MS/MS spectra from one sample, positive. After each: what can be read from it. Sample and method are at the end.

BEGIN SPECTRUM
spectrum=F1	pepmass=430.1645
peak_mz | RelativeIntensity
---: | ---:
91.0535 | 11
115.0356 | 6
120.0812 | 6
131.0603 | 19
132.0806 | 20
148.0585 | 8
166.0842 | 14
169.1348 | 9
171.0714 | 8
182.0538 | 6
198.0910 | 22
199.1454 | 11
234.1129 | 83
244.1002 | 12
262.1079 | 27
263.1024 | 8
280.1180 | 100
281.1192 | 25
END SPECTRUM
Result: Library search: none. No formula scored well. Low-mass fragments fit 132.0806 C9H10N+, 131.0603 C8H7N2+, 120.0812 C8H10N+, 91.0535 C7H7+. Eluted at 1.6 min.

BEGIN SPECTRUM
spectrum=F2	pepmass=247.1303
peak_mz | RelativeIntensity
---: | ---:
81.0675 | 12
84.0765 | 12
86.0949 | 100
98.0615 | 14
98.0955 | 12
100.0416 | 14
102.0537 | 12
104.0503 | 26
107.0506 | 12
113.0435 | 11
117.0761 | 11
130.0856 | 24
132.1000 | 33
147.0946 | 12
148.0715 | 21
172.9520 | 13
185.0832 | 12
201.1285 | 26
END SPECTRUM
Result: Ion formula probably C10H19N2O5+. A better scan would help confirm this. Eluted at 1.6 min.

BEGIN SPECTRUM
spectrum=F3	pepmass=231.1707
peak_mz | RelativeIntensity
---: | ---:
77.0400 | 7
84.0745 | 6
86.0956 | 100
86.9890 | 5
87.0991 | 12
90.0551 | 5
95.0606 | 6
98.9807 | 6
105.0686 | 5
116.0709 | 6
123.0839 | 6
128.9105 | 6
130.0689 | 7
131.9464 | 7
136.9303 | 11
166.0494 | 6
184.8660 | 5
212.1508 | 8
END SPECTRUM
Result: C11H23N2O3+; most likely C11H22N2O3 as [M+H]+. No structure assigned. Likely class: Carboxylic acids and derivatives. (p = 0.84). Eluted at 1.6 min.
Annotated peaks: 116.0709: C5H10NO2+; 95.0606: C5H7N2+; 90.0551: C3H8NO2+; 86.0956: C5H12N+

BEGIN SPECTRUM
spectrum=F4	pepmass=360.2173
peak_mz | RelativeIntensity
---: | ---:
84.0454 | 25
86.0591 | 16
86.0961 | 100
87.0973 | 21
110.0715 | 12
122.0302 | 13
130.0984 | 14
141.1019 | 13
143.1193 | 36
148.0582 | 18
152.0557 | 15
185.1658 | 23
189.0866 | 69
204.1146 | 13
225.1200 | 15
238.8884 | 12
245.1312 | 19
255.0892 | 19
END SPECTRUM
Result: Ion formula probably C21H30NO4+. Much of the strong signal is not assigned to this ion. Eluted at 1.7 min.

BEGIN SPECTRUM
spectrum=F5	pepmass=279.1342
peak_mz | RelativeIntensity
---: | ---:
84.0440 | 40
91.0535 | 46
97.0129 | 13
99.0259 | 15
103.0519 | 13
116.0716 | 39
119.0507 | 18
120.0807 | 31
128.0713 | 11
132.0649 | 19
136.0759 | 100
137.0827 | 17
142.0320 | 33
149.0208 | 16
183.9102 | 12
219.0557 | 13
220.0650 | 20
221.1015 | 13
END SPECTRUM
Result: Ion formula probably C14H19N2O4+. Likely class: Carboxylic acids and derivatives. (p = 0.53). Eluted at 1.7 min.
Annotated peaks: 137.0827: C8H11NO+•; 136.0759: C8H10NO+; 132.0649: C5H10NO3+; 128.0713: C6H10NO2+; 120.0807: C8H10N+; 91.0535: C7H7+; 84.0440: C4H6NO+

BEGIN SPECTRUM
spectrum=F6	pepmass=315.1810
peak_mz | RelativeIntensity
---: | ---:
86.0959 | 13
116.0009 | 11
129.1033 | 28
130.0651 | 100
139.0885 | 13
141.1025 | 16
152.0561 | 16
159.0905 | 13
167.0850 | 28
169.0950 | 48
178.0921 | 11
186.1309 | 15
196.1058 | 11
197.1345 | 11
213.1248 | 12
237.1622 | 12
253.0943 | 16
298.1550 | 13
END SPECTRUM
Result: Ion formula probably C17H23N4O2+. A better scan would help confirm this. Eluted at 1.7 min.

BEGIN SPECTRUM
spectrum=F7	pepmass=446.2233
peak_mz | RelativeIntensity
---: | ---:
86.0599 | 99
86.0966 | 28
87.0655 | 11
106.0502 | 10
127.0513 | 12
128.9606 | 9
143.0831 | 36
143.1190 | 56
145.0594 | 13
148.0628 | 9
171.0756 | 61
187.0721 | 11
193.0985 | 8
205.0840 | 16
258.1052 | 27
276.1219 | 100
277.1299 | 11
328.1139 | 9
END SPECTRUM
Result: C18H32N5O8+; most likely C18H31N5O8 as [M+H]+. No structure assigned. (p = 0.87). Eluted at 1.8 min.
Annotated peaks: 328.1139: C13H18N3O7+; 277.1299: C15H19NO4+•; 276.1219: C15H18NO4+; 258.1052: C5H16N5O7+; 205.0840: C10H11N3O2+•; 187.0721: C7H11N2O4+; 171.0756: C7H11N2O3+; 106.0502: C3H8NO3+; 86.0966: C5H12N+; 86.0599: C4H8NO+

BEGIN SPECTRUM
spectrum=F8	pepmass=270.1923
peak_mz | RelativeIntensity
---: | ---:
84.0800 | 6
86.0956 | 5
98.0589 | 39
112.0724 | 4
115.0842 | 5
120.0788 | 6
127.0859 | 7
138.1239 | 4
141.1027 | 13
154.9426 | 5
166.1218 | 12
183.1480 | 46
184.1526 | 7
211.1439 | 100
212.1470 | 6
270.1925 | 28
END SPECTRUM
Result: Tentatively cyclo(L-Leu-Arg), CC(C)CC1NC(=O)C(CCCNC(=N)N)NC1=O or a related isomer (C12H23N5O2, [M+H]+). Likely class: Carboxylic acids and derivatives. (p = 0.58). Eluted at 1.8 min.
Annotated peaks: 270.1925: C12H24N5O2+ precursor; 211.1439: C11H19N2O2+ loss of CH5N3; 166.1218: C10H16NO+; 141.1027: C7H13N2O+; 127.0859: C6H11N2O+; 86.0956: C5H12N+; 84.0800: C5H10N+
Possible structures for C12H23N5O2 [M+H]+ (probability): cyclo(L-Leu-Arg), CC(C)CC1NC(=O)C(CCCNC(=N)N)NC1=O (0.58); CCC(C)C1NC(=O)C(CCCNC(=N)N)NC1=O (in silico) (0.05); none of these (0.37)

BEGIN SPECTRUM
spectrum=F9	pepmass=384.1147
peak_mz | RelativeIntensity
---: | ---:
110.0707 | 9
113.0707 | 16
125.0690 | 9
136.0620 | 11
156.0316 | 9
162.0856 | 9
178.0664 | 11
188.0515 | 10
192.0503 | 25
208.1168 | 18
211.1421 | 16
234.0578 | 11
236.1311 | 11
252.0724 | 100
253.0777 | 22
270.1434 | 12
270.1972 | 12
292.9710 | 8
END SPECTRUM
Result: Tentatively S-N6-succinyladenosine, O=C(O)CC(Nc1ncnc2c1ncn2C1OC(CO)C(O)C1O)C(=O)O (C14H17N5O8, [M+H]+). (p = 0.63). Eluted at 1.9 min.
Annotated peaks: 252.0724: C9H10N5O4+; 192.0503: C6H10NO6+; 136.0620: C5H6N5+; 113.0707: C5H9N2O+; 110.0707: C5H8N3+
Possible structures for C14H17N5O8 [M+H]+ (probability): S-N6-succinyladenosine, O=C(O)CC(Nc1ncnc2c1ncn2C1OC(CO)C(O)C1O)C(=O)O (0.63); none of these (0.37)

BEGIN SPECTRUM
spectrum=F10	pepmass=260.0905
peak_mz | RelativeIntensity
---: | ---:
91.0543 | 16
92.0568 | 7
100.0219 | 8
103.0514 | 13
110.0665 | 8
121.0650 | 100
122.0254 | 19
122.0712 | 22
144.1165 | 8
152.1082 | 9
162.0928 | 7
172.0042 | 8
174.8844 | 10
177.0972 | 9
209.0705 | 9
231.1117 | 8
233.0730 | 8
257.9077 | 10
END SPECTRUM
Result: Ion formula probably C14H14NO4+. A better scan would help confirm this. (p = 0.90). Eluted at 1.9 min.
Annotated peaks: 121.0650: C8H9O+; 91.0543: C7H7+

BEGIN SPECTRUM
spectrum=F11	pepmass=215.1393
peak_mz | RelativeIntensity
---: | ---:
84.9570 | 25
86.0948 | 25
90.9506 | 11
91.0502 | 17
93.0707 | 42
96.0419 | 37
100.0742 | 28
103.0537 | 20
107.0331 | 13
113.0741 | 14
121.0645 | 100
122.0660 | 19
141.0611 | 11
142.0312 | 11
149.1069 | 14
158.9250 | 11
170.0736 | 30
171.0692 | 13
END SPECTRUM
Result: Ion formula probably C10H19N2O3+. Much of the strong signal is not assigned to this ion. Eluted at 1.9 min.

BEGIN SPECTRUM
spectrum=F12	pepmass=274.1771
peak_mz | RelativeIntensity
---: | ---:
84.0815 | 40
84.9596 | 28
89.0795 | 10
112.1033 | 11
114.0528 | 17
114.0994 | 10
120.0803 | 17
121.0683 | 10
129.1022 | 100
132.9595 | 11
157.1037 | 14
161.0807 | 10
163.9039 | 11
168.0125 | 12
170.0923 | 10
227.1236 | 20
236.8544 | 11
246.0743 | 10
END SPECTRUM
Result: C12H24N3O4+; most likely C12H23N3O4 as [M+H]+. No structure assigned. A better scan would help confirm this. (p = 0.72). Eluted at 1.9 min.
Annotated peaks: 170.0923: C7H12N3O2+; 161.0807: C7H13O4+; 129.1022: C6H13N2O+; 120.0803: C8H10N+; 84.0815: C5H10N+
Possible structures for C12H23N3O4 [M+H]+ (probability): Gly-Val-Val, CC(C)C(NC(=O)C(NC(=O)CN)C(C)C)C(=O)O (0.15); none of these (0.85)

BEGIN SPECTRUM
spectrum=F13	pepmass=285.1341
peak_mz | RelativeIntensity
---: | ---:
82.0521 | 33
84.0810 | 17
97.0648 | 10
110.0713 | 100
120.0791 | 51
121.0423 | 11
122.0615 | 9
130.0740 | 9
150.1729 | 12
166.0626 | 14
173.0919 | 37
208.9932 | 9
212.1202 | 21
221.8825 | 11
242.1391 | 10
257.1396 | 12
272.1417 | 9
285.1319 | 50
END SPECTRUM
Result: Ion formula probably C15H17N4O2+. (p = 0.64). Eluted at 2.0 min.
Annotated peaks: 285.1319: C15H17N4O2+ precursor; 257.1396: C14H17N4O+ loss of CO; 110.0713: C5H8N3+; 97.0648: C6H9O+; 84.0810: C5H10N+
Possible structures for C15H16N4O2 [M+H]+ (probability): CYCLO(-HIS-PHE), O=C1NC(Cc2cnc[nH]2)C(=O)NC1Cc1ccccc1 (0.39); none of these (0.61)

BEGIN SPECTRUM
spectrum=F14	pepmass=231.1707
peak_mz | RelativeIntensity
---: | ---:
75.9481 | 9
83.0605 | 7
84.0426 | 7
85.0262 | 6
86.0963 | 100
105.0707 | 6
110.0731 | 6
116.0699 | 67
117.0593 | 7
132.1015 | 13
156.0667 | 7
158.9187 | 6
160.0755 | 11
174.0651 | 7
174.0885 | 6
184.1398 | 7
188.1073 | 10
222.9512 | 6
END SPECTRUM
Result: C11H23N2O3+; most likely C11H22N2O3 as [M+H]+. No structure assigned. Likely class: Carboxylic acids and derivatives. (p = 0.84). Eluted at 2.0 min.
Annotated peaks: 132.1015: C6H14NO2+ loss of C5H9NO; 116.0699: C5H10NO2+; 105.0707: C8H9+; 86.0963: C5H12N+; 83.0605: C4H7N2+

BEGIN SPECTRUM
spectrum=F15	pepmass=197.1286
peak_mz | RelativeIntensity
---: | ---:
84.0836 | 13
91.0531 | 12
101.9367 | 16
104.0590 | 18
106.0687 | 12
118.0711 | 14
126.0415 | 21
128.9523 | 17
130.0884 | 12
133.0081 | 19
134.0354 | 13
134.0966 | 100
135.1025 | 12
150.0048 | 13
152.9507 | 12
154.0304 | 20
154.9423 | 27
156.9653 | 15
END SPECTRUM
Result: Ion formula probably C10H17N2O2+. Much of the strong signal is not assigned to this ion. Eluted at 2.0 min.

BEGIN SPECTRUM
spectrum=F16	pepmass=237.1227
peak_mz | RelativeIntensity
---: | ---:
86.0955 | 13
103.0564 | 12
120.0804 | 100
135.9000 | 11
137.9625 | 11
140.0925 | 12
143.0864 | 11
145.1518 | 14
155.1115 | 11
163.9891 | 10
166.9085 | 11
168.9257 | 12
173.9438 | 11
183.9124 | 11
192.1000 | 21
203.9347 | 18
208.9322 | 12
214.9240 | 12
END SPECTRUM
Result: Composition C12H17N2O3+; not identified further. A better scan would help confirm this. Much of the strong signal is not assigned to this ion. Eluted at 2.0 min.

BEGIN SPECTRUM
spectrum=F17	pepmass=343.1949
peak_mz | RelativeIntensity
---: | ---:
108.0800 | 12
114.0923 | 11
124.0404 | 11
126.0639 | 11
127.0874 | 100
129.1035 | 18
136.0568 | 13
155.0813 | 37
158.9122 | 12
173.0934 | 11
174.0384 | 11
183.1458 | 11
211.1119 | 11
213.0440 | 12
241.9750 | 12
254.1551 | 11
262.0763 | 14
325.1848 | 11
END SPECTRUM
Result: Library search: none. No formula scored well. Mass differences fit H2O to 325.1848. Low-mass fragments fit 127.0874 C6H11N2O+, 114.0923 C6H12NO+, 108.0800 C7H10N+. Eluted at 2.0 min.

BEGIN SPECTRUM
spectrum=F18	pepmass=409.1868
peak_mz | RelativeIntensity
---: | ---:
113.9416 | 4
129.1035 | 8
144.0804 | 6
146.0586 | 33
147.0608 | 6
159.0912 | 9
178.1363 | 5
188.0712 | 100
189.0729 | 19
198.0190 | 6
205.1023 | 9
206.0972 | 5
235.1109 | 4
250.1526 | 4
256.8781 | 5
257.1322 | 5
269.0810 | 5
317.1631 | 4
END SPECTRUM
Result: C22H25N4O4+; most likely C22H24N4O4 as [M+H]+. No structure assigned. (p = 0.86). Eluted at 2.1 min.
Annotated peaks: 317.1631: C21H21N2O+ loss of CH4N2O3; 269.0810: C16H13O4+; 257.1322: C20H17+; 235.1109: C17H15O+; 206.0972: C15H12N+; 205.1023: C16H13+; 188.0712: C11H10NO2+; 159.0912: C10H11N2+; 146.0586: C7H6N4+•; 144.0804: C10H10N+

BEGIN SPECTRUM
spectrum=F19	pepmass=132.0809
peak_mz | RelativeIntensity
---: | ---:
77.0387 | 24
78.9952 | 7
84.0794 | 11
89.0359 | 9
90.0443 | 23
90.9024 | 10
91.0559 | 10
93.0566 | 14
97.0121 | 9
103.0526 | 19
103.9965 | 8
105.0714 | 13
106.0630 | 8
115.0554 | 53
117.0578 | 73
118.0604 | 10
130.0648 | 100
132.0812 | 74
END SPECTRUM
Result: Composition C9H10N+; not identified further. A better scan would help confirm this. Eluted at 2.1 min.

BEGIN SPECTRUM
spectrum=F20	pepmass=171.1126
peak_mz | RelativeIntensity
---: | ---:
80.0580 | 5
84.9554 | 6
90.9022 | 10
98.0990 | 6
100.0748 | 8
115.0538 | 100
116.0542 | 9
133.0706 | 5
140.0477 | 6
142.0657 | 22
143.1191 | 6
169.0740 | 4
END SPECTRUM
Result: Ion formula probably C8H15N2O2+. Much of the strong signal is not assigned to this ion. Eluted at 2.1 min.

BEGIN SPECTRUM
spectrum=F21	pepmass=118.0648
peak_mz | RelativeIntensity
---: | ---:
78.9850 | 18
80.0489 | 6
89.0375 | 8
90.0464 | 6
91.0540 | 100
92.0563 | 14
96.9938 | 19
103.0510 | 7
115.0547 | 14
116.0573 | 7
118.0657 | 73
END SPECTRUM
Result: Composition C8H8N+; not identified further. A better scan would help confirm this. (p = 0.98). Eluted at 2.1 min.
Annotated peaks: 118.0657: C8H8N+ precursor; 91.0540: C7H7+ loss of HCN; 80.0489: C5H6N+ loss of C3H2

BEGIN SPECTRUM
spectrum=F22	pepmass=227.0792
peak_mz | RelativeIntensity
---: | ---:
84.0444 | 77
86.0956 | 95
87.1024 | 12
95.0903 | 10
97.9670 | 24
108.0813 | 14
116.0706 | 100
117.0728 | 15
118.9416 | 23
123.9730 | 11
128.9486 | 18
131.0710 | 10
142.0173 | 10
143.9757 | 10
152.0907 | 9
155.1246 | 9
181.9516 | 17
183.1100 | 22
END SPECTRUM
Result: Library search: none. No formula scored well. Low-mass fragments fit 131.0710 C6H11O3+, 116.0706 C5H10NO2+, 108.0813 C7H10N+, 86.0956 C5H12N+, 84.0444 C4H6NO+. Often a marker: 86.0956 (leucine or isoleucine immonium), 84.0444 (glutamate or glutamine fragment); isomers are possible. Eluted at 2.1 min.

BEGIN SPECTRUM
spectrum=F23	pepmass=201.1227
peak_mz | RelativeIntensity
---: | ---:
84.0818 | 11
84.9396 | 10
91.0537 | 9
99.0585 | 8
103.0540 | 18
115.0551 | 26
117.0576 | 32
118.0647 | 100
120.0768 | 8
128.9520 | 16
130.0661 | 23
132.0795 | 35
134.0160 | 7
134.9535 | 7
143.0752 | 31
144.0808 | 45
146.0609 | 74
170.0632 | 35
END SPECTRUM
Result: Ion formula probably C9H17N2O3+. A better scan would help confirm this. Eluted at 2.1 min.

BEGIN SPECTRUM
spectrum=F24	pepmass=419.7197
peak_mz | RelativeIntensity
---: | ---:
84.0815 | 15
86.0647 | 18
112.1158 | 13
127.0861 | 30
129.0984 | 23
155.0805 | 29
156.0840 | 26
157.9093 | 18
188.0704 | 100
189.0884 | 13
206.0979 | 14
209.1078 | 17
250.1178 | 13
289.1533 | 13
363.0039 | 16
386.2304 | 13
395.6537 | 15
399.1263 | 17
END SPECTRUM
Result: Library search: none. No formula scored well. Low-mass fragments fit 84.0815 C5H10N+. Eluted at 2.2 min.

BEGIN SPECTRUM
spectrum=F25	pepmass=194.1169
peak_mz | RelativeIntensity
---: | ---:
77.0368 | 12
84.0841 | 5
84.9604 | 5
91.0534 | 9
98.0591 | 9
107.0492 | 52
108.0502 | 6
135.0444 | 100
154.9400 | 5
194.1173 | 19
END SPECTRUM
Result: Composition C11H16NO2+; not identified further. A better scan would help confirm this. (p = 0.98). Eluted at 2.2 min.
Annotated peaks: 194.1173: C11H16NO2+ precursor; 135.0444: C8H7O2+ loss of C3H9N; 107.0492: C7H7O+ loss of C4H9NO; 98.0591: C5H8NO+ loss of C6H8O; 91.0534: C7H7+
Possible structures (probability): (4-carboxyphenyl)methyl-trimethylazanium, C[N+](C)(C)Cc1ccc(C(=O)O)cc1 as [M]+ (0.13); 2-phenyl-2-(trimethylazaniumyl)acetate, C[N+](C)(C)C(C(=O)[O-])c1ccccc1 as [M+H]+ (0.03); C[N+](C)(C)CC(=O)c1ccc(O)cc1 as [M]+ (in silico) (0.03); none of these (0.81)

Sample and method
Species: Bifidobacterium longum
Instrument: maXis
Sample: time: 72 h anaerobic incubation; medium: fecal culture medium with bile salts; strain: Bifidobacterium longum subsp. longum 2_2B; material: bacterial culture; method: polar C18 reverse phase, positive ESI, maXis Q-ToF; extract: methanol
Project: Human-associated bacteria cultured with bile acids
